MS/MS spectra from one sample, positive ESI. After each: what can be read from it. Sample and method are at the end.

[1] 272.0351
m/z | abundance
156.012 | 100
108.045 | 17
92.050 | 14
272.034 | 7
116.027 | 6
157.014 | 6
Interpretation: Tentative formulas, best first: C7H15NO6PS+ 0.74. If right, neutral C7H14NO6PS, [M+H]+. If C7H15NO6PS+: peaks explained: 156.012 C6H6NO2S+, 108.045 C6H6NO+, 92.050 C6H6N+. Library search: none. Retention time: 2.7 min.

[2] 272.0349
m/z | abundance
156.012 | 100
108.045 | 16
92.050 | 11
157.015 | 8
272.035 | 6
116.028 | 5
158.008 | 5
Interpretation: By mass alone: 108.045 C6H6NO+, 92.050 C6H6N+. Tentative formulas, best first: C9H10N3O5S+ 0.15. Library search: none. Retention time: 2.7 min.

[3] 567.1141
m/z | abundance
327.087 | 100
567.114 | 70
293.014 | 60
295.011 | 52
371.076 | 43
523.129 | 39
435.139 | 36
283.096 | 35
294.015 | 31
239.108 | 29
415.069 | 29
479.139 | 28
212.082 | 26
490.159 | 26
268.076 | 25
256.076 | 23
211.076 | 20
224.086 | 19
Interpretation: Tentative formulas, best first: C20H29N2O13P2+ 0.08. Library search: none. Retention time: 2.7 min.

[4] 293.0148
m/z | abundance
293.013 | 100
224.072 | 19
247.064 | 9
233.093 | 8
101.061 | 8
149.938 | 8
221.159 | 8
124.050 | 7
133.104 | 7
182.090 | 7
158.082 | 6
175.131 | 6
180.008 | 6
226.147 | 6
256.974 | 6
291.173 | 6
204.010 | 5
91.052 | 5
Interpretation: Formula: undetermined. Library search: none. Retention time: 2.8 min.

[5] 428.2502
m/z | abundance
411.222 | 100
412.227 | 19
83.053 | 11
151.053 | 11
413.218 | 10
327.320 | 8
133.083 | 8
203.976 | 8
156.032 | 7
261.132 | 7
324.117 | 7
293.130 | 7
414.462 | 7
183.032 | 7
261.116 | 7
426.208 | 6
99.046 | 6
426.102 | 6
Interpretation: Likely formula C18H34O10 ([M+NH4]+, ion C18H38NO10+). This scan alone may not settle the call. (p = 0.81). Retention time: 2.7 min.
Peak assignments: 411.222 C18H35O10+ (loss of NH3)
Ranked candidates for C18H34O10 [M+NH4]+: OCCOCCOCCOCCOCCOC1COC2C(OCCO)COC12 (in silico) (6%) | OCCOCCOCCOCCOCCOCCOC1COC2C(O)COC12 (in silico) (4%) | not listed (90%)

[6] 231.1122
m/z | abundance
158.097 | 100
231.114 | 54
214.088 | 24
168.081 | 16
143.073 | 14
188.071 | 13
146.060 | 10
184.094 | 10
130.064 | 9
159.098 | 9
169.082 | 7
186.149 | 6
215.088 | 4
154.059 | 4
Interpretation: Likely Tetrahydroharman-3-carboxylic acid, CC1NC(C(=O)O)Cc2c1[nH]c1ccccc21 (C13H14N2O2, [M+H]+). Class: Harmala alkaloids. This scan alone may not settle the call. (p = 0.75). Retention time: 2.6 min.
Peak assignments: 143.073 C10H9N+• | 146.060 C9H8NO+ (loss of C4H7NO) | 158.097 C11H12N+ (loss of C2H3NO2) | 168.081 C12H10N+ (loss of CH5NO2) | 188.071 C11H10NO2+ (loss of C2H5N) | 214.088 C13H12NO2+ (loss of NH3) | 231.114 precursor
Ranked candidates for C13H14N2O2 [M+H]+: Tetrahydroharman-3-carboxylic acid, CC1NC(C(=O)O)Cc2c1[nH]c1ccccc21 (75%) | not listed (25%)

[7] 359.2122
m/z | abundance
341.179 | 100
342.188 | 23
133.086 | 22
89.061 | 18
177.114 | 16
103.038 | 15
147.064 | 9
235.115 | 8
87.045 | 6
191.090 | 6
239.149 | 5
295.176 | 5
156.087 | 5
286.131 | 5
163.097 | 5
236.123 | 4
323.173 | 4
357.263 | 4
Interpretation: Reads as magnesium adduct ion (MgC17H35O4S+). (p = 0.81). Retention time: 2.6 min.

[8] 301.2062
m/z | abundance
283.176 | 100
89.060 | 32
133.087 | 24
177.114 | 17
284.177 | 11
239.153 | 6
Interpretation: By mass alone: 89.060 C4H9O2+. Formula: undetermined. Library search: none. Retention time: 2.5 min.

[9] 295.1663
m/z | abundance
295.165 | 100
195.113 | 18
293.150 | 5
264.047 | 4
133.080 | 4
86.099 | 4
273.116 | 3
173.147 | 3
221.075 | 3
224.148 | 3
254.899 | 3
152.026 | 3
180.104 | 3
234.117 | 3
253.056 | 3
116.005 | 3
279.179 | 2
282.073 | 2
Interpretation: Ion formula probably C15H23N2O4+. This scan alone may not settle the call. Retention time: 2.5 min.

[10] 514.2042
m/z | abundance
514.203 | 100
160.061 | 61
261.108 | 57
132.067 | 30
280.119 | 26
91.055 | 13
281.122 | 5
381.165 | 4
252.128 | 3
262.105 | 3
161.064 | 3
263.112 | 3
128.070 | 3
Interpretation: Likely O=C(O)CN(CCN(CC(=O)O)CC(=O)O)CCN(CC(=O)O)C(COCc1ccccc1)C(=O)O (C22H31N3O11, [M+H]+). Class: Carboxylic acids and derivatives. (p = 0.73). Retention time: 2.5 min.
Peak assignments: 91.055 C7H7+ benzyl/tropylium | 132.067 C5H10NO3+ | 160.061 C6H10NO4+ | 261.108 C10H17N2O6+ | 262.105 C9H16N3O6+ | 280.119 C14H18NO5+ | 381.165 C18H25N2O7+ | 514.203 precursor
Ranked candidates for C22H31N3O11 [M+H]+: O=C(O)CN(CCN(CC(=O)O)CC(=O)O)CCN(CC(=O)O)C(COCc1ccccc1)C(=O)O (73%) | not listed (27%)

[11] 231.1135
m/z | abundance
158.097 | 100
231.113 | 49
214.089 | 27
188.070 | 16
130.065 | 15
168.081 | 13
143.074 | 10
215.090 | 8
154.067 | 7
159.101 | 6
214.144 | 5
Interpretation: Likely Tetrahydroharman-3-carboxylic acid, CC1NC(C(=O)O)Cc2c1[nH]c1ccccc21 (C13H14N2O2, [M+H]+). Class: Harmala alkaloids. This scan alone may not settle the call. (p = 0.80). Retention time: 2.5 min.
Peak assignments: 130.065 C9H8N+ indolylmethyl (quinolinium) | 154.067 C11H8N+ (loss of C2H7NO2) | 158.097 C11H12N+ (loss of C2H3NO2) | 168.081 C12H10N+ (loss of CH5NO2) | 188.070 C11H10NO2+ (loss of C2H5N) | 231.113 precursor
Ranked candidates for C13H14N2O2 [M+H]+: Tetrahydroharman-3-carboxylic acid, CC1NC(C(=O)O)Cc2c1[nH]c1ccccc21 (80%) | not listed (20%)

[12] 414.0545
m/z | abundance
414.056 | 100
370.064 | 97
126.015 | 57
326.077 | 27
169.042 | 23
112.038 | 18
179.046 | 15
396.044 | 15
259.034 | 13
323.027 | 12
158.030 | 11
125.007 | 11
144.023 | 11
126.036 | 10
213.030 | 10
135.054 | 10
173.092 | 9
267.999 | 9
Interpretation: Ion formula probably C14H16N5O6S2+. (p = 0.55). Retention time: 2.4 min.
Peak assignments: 125.007 C6H5OS+ | 126.015 C6H6OS+• | 144.023 C4H6N3OS+ | 179.046 C8H7N2O3+ | 323.027 C12H11N4O3S2+ (loss of C2H5NO3) | 326.077 C12H16N5O2S2+ (loss of C2O4) | 370.064 C13H16N5O4S2+ (loss of CO2) | 396.044 C14H14N5O5S2+ (loss of H2O) | 414.056 precursor
Ranked candidates for C14H15N5O6S2 [M+H]+: CON=C(C(=O)NC(C(=O)O)C1NC2=C(COC2=O)CS1)c1csc(N)n1 (7%) | CC1OC(=O)C2=C1CSC(C(NC(=O)C(=NO)c1csc(N)n1)C(=O)O)N2 (6%) | not listed (87%)

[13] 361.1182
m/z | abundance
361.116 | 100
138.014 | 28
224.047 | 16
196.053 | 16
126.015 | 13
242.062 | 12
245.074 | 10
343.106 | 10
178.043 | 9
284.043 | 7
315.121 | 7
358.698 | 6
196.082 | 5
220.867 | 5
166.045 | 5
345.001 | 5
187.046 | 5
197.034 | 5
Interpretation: Formula: undetermined. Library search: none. Retention time: 2.3 min.

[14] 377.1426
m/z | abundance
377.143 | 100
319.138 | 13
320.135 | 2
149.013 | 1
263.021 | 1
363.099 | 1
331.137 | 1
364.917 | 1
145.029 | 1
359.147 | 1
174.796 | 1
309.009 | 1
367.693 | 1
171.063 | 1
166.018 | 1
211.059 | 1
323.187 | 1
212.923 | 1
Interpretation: Ion formula probably C14H26NaO10+. (p = 0.52). Retention time: 2.6 min.
Peak assignments: 145.029 C9H5O2+ | 171.063 C6H12NaO4+ | 211.059 C8H12NaO5+ | 319.138 C12H24NaO8+ (loss of C2H2O2) | 331.137 C13H24NaO8+ (loss of CH2O2) | 377.143 precursor

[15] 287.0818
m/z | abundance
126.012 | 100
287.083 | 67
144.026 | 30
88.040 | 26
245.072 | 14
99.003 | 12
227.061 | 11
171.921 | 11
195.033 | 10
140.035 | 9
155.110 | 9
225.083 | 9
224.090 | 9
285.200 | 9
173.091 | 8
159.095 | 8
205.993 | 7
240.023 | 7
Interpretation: Losses from the precursor: C2H2O to 245.072, C2H4O2 to 227.061. By mass alone: 140.035 C6H6NO3+, 88.040 C3H6NO2+. Formula: undetermined. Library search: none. Retention time: 2.3 min.

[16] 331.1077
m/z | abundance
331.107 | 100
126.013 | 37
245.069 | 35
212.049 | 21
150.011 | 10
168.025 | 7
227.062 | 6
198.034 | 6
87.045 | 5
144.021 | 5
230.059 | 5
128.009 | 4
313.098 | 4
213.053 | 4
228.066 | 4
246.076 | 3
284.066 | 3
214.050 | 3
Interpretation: Losses from the precursor: H2O to 313.098. By mass alone: 87.045 C4H7O2+. Formula: undetermined. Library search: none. Retention time: 2.4 min.

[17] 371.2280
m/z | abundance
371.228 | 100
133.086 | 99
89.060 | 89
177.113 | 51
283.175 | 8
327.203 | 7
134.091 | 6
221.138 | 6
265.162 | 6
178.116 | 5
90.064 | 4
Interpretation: Likely Octaethylene glycol, OCCOCCOCCOCCOCCOCCOCCOCCO (C16H34O9, [M+H]+). Class: Organooxygen compounds. (p = 0.89). Retention time: 2.7 min.
Peak assignments: 89.060 C4H9O2+ | 221.138 C10H21O5+ | 327.203 C14H31O8+ (loss of C2H4O) | 371.228 precursor
Ranked candidates for C16H34O9 [M+H]+: Octaethylene glycol, OCCOCCOCCOCCOCCOCCOCCOCCO (89%) | not listed (11%)

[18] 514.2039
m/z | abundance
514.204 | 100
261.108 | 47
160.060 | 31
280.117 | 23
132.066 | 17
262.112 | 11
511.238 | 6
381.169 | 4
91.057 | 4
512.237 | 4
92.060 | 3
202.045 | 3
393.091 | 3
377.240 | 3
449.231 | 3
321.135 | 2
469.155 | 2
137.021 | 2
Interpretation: Likely formula C22H31N3O11 ([M+H]+, ion C22H32N3O11+). Class: Carboxylic acids and derivatives. (p = 0.89). Retention time: 2.5 min.
Peak assignments: 132.066 C5H10NO3+ | 160.060 C6H10NO4+ | 261.108 C10H17N2O6+ | 321.135 C17H21O6+ | 514.204 precursor
Ranked candidates for C22H31N3O11 [M+H]+: O=C(O)CN(CCN(CC(=O)O)CC(=O)O)CCN(CC(=O)O)C(COCc1ccccc1)C(=O)O (47%) | O=C(O)CN(CCN(CC(=O)O)CC(=O)O)CCN(CC(=O)O)C(CCOc1ccccc1)C(=O)O (5%) | O=C(O)CN(CCOC(C(=O)O)c1ccccc1)CCN(CCN(CC(=O)O)CC(=O)O)CC(=O)O (4%) | not listed (44%)

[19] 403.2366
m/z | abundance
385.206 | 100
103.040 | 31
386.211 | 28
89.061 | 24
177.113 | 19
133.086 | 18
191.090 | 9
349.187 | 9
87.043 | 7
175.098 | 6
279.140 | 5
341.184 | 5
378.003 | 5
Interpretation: Reads as magnesium adduct ion (MgC14H36N4O6Na+). (p = 0.73). Retention time: 2.7 min.

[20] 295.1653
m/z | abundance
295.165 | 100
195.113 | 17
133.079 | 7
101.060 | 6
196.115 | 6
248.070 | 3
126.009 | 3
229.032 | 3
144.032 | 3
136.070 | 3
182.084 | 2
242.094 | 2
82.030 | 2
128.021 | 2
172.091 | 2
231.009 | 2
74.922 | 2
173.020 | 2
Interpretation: Ion formula probably C15H23N2O4+. Retention time: 2.5 min.

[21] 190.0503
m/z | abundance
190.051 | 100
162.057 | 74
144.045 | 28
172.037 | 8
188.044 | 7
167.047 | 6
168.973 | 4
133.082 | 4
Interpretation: Likely Kynurenic acid, O=C(O)c1cc(=O)c2ccccc2[nH]1 (C10H7NO3, [M+H]+). Class: Quinolines and derivatives. (p = 0.75). Retention time: 2.3 min.
Peak assignments: 144.045 C9H6NO+ (loss of CH2O2) | 162.057 C9H8NO2+ (loss of CO)
Ranked candidates for C10H7NO3 [M+H]+: Kynurenic acid, O=C(O)c1cc(=O)c2ccccc2[nH]1 (75%) | 8-hydroxy-2-quinolinecarboxylic acid, O=C(O)c1ccc2cccc(O)c2n1 (5%) | not listed (20%)

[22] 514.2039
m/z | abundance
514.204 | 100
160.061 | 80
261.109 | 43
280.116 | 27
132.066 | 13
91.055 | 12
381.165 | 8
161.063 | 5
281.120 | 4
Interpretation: Likely O=C(O)CN(CCN(CC(=O)O)CC(=O)O)CCN(CC(=O)O)C(COCc1ccccc1)C(=O)O (C22H31N3O11, [M+H]+). Class: Carboxylic acids and derivatives. (p = 0.73). Retention time: 2.5 min.
Peak assignments: 91.055 C7H7+ benzyl/tropylium | 132.066 C5H10NO3+ | 160.061 C6H10NO4+ | 261.109 C10H17N2O6+ | 514.204 precursor
Ranked candidates for C22H31N3O11 [M+H]+: O=C(O)CN(CCN(CC(=O)O)CC(=O)O)CCN(CC(=O)O)C(COCc1ccccc1)C(=O)O (73%) | not listed (27%)

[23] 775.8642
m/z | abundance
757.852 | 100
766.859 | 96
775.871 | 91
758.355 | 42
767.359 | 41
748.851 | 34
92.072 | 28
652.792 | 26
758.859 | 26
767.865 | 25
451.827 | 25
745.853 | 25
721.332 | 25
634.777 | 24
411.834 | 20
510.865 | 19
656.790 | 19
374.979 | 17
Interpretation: Losses from the precursor: CH2O to 745.853. By mass alone: 92.072 C3H10NO2+. Formula: undetermined. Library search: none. Retention time: 2.4 min.

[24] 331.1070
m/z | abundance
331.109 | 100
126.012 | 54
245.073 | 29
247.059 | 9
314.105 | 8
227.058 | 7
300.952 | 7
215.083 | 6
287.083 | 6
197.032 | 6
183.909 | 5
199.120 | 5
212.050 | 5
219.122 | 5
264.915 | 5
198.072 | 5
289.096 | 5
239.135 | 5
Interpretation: Formula: undetermined. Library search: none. Retention time: 2.3 min.

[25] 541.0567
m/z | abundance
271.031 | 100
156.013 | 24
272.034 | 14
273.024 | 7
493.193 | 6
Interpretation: The ion at 271.031 would be the monomer if this is a proton-bound dimer. Tentative formulas, best first: C19H22N2NaO11S2+ 0.09. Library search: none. Retention time: 2.8 min.

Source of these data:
Species: Homo sapiens
MS platform: maXis
Study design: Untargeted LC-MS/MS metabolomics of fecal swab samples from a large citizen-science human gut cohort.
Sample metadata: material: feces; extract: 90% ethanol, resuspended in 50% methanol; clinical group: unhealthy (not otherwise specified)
Study: AmericanGut3K dataset
